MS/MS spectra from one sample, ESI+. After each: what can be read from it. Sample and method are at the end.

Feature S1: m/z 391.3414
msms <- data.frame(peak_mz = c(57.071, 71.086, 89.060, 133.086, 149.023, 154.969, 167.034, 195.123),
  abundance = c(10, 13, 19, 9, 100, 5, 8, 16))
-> Likely formula C22H46O5 ([M+H]+, ion C22H47O5+). Eluted at 0.4 min.

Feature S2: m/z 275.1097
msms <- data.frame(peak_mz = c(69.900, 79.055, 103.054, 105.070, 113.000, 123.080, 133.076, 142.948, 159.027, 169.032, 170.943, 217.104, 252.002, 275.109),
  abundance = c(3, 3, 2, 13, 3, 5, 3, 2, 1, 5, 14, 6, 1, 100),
  annotation = c(NA, "C6H7+", "C8H7+", "C8H9+", NA, "C8H11O+", NA, NA, "C10H7S+", "C8H9O2S+", NA, "C14H17S+ (C2H2O2 lost)", NA, "C16H19O2S+ (precursor)"))
-> Likely formula C16H18O2S ([M+H]+, ion C16H19O2S+). Likely class: Benzene and substituted derivatives. Eluted at 0.5 min.
Candidates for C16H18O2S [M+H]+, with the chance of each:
- 4-(3,4-dimethylphenyl)sulfonyl-1,2-dimethylbenzene, Cc1ccc(S(=O)(=O)c2ccc(C)c(C)c2)cc1C, p=17%
- 1-(3,5-dimethylphenyl)sulfonyl-3,5-dimethylbenzene, Cc1cc(C)cc(S(=O)(=O)c2cc(C)cc(C)c2)c1, p=8%
- something else, p=75%

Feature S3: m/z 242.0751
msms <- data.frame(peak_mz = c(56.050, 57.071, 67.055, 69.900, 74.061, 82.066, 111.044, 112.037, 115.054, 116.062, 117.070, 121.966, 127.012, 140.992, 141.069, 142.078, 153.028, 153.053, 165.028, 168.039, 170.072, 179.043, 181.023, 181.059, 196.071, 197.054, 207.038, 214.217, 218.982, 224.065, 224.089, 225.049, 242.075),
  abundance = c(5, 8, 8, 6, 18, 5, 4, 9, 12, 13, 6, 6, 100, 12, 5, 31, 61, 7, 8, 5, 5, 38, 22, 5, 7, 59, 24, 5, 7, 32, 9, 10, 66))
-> Losses from the precursor: NH3 to 225.049, H2O to 224.065, H2O + NH3 to 207.038, CH3NO to 197.054. Low-mass fragments fit 141.069 C11H9+, 115.054 C9H7+, 74.061 C3H8NO+, 56.050 C3H6N+. Eluted at 0.7 min.

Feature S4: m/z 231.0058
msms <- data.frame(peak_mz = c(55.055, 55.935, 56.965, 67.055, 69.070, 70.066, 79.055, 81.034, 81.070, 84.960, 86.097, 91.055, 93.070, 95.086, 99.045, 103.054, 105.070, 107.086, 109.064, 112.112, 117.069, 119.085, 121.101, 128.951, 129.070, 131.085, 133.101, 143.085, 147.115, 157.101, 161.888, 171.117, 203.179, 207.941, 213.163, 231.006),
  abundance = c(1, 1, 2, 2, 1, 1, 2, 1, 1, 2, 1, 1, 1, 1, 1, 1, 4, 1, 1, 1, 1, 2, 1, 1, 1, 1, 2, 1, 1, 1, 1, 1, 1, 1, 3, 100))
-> Low-mass fragments fit 99.045 C5H7O2+, 91.055 C7H7+, 81.034 C5H5O+, 79.055 C6H7+, 67.055 C5H7+, 55.055 C4H7+. Eluted at 1.1 min.

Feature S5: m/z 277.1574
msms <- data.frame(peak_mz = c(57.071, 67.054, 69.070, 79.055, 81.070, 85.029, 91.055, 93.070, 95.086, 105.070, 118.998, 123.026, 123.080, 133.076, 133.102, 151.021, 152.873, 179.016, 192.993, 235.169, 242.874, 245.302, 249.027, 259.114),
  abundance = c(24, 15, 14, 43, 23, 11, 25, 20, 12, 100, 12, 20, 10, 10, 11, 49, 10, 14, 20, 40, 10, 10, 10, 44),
  annotation = c("C4H9+", "C5H7+", "C5H9+", "C6H7+", "C6H9+", "C4H5O2+", "C7H7+", "C7H9+", "C7H11+", "C8H9+", NA, "C7H7S+", "C8H11O+", NA, NA, "C8H7OS+", NA, NA, NA, NA, NA, NA, NA, NA))
-> Ion formula probably C12H25N2O3S+. The call may need more than this one scan. Eluted at 1.5 min.
Candidates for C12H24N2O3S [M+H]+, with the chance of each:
- COC(=O)C(CC(C)C)NC(=O)C(N)CCSC (in silico), p=12%
- something else, p=88%

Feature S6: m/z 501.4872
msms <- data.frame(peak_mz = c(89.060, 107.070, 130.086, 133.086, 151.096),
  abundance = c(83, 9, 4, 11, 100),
  annotation = c(NA, "C4H11O3+", NA, NA, "C6H15O4+"))
-> Ion formula probably C31H65O4+. Likely class: Organooxygen compounds. Eluted at 5.3 min.

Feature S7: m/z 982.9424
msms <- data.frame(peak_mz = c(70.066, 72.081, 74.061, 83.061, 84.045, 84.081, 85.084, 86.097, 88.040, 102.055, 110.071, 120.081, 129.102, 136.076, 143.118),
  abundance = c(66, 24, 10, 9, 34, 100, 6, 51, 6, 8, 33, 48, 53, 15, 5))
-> Low-mass fragments fit 143.118 C7H15N2O+, 136.076 C8H10NO+, 120.081 C8H10N+, 110.071 C5H8N3+, 102.055 C4H8NO2+, 88.040 C3H6NO2+, 86.097 C5H12N+, 84.081 C5H10N+, 84.045 C4H6NO+, 83.061 C4H7N2+, 74.061 C3H8NO+, 72.081 C4H10N+, 70.066 C4H8N+. Eluted at 6.1 min.

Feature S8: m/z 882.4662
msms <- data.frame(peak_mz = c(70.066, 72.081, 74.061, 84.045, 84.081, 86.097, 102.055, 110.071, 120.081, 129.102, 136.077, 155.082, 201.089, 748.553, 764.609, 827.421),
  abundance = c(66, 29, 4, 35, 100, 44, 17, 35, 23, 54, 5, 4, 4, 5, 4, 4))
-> Low-mass fragments fit 136.077 C8H10NO+, 120.081 C8H10N+, 110.071 C5H8N3+, 102.055 C4H8NO2+, 86.097 C5H12N+, 84.081 C5H10N+, 84.045 C4H6NO+, 72.081 C4H10N+, 70.066 C4H8N+. Eluted at 6.2 min.

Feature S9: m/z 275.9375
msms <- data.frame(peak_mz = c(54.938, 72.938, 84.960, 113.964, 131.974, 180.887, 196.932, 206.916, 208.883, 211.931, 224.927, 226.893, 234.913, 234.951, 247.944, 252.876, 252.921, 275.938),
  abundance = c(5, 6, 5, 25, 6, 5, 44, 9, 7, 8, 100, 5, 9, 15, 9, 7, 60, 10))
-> Ion formula probably C10H5Cl3NO2+. Eluted at 6.3 min.

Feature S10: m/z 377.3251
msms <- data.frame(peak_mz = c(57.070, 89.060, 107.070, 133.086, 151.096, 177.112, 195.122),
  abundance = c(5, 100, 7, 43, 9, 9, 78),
  annotation = c("C4H9+", NA, "C4H11O3+", NA, "C6H15O4+", NA, "C8H19O5+"))
-> [M+H]+ of C21H44O5; a weak lead is 2-[2-[2-(2-tridecoxyethoxy)ethoxy]ethoxy]ethanol, CCCCCCCCCCCCCOCCOCCOCCOCCO or something close to it. Eluted at 6.7 min.
Candidates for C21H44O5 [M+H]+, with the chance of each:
- 2-[2-[2-(2-tridecoxyethoxy)ethoxy]ethoxy]ethanol, CCCCCCCCCCCCCOCCOCCOCCOCCO, p=36%
- something else, p=64%

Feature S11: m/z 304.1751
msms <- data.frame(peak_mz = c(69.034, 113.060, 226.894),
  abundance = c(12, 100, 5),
  annotation = c("C4H5O+", "C6H9O2+", NA))
-> [M+NH4]+ of C14H22O6; a weak lead is C=C(C)C(=O)OCCOCCOCCOC(=O)C(=C)C or something close to it. Eluted at 7.5 min.
Candidates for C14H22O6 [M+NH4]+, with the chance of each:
- C=C(C)C(=O)OCCOCCOCCOC(=O)C(=C)C, p=43%
- something else, p=57%

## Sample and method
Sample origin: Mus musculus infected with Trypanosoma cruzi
Instrument: q-exactive plus
Health: chronic Chagas disease
Treatment: Trypanosoma cruzi infection
Material: left ventricle, inner wall
Data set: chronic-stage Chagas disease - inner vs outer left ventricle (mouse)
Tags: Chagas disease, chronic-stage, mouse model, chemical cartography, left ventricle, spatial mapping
